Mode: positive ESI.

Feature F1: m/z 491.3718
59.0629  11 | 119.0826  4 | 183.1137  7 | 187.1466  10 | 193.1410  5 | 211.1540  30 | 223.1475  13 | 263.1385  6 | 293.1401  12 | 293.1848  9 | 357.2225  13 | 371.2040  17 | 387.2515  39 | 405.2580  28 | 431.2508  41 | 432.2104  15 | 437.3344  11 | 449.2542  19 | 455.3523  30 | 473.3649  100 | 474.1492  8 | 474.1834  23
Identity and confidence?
Losses from the precursor: H2O to 473.3649, 2 H2O to 455.3523. No formula scored well. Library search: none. It comes off at 1.1 min.

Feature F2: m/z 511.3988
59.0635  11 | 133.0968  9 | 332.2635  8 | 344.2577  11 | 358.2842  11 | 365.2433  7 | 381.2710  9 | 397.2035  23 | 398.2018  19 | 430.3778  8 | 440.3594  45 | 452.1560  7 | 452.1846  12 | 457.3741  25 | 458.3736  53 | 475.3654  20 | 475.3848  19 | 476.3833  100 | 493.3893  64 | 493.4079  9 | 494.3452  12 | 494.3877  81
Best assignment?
Ion formula probably C30H55O6+. It comes off at 1.1 min.

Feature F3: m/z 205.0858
57.0788  5 | 65.0402  16 | 103.0063  7 | 145.0080  24 | 145.0539  8 | 149.0233  100 (C8H5O3+) | 149.0354  20
What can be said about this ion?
[M+H-H2O]+ of C12H14O4; best candidate, uncertain: Monobutyl phthalate, CCCCOC(=O)c1ccccc1C(=O)O. This scan alone may not settle the call. Confidence 0.53. It comes off at 1.1 min.
Chance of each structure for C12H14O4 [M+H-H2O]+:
- Monobutyl phthalate, CCCCOC(=O)c1ccccc1C(=O)O 0.53
- not listed 0.47

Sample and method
Organism: Homo sapiens
Run details: time: visit 4; clinical group: metabolic syndrome; material: plasma
Data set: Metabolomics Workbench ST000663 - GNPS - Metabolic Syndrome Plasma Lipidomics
Keywords: Metabolomics Workbench, ST000663, MS analysis
Repository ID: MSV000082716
